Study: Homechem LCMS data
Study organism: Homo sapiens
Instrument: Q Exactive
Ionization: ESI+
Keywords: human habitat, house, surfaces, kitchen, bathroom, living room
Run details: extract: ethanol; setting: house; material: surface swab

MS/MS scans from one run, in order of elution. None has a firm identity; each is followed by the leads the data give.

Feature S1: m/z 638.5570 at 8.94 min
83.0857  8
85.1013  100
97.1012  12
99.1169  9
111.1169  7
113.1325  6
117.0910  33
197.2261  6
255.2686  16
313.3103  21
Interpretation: Ion C35H76NO8+, likely [M+NH4]+ of C35H72O8; structure open.
Candidates for C35H72O8 [M+NH4]+, with the chance of each: CCCCCCCCCCCCCCOCC(C)OCC(C)OCC(C)OCC(C)OCC(C)OCC(C)OCC(C)O (in silico): 0.18; other: 0.82

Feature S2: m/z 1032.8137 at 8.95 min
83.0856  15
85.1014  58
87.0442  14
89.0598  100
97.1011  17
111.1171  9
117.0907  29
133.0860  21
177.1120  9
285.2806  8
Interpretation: Best ion formula, uncertain: C54H114NO16+.

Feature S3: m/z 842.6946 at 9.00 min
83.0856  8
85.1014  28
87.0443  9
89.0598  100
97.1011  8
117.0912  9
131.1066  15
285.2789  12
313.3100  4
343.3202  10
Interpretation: Main product ions: 343.3202 C21H43O3+, 285.2789 C18H37O2+, 131.1066 C7H15O2+, 117.0912 C6H13O2+, 87.0443 C4H7O2+, 85.1014 C6H13+. Best ion formula, uncertain: C45H96NO12+.

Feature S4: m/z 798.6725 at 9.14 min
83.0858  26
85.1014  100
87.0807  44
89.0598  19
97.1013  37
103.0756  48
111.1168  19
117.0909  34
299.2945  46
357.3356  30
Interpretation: By mass alone: 117.0909 C6H13O2+, 111.1168 C8H15+, 103.0756 C5H11O2+, 97.1013 C7H13+, 89.0598 C4H9O2+, 87.0807 C5H11O+, 85.1014 C6H13+, 83.0858 C6H11+.

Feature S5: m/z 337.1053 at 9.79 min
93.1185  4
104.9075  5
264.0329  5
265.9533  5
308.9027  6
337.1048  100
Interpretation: Best ion formula, uncertain: C18H18NaO5+.
